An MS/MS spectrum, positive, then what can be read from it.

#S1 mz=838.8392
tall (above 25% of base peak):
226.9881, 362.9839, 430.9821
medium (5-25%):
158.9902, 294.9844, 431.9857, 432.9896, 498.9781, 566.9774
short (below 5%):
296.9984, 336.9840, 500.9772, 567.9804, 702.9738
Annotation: Likely salt cluster ion: C12H12O24Na13+. This scan alone may not settle the call. Confidence 0.67. RT 12.6 min.

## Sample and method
Species named by the depositors: Scleractinia
Instrument: maXis
Preparation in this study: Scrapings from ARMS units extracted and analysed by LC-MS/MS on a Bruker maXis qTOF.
Material: ARMS unit scrapings
Setting: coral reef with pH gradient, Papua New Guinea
Method: maXis qTOF LC-MS
Study: Papua New Guinea pH gradient ARMS
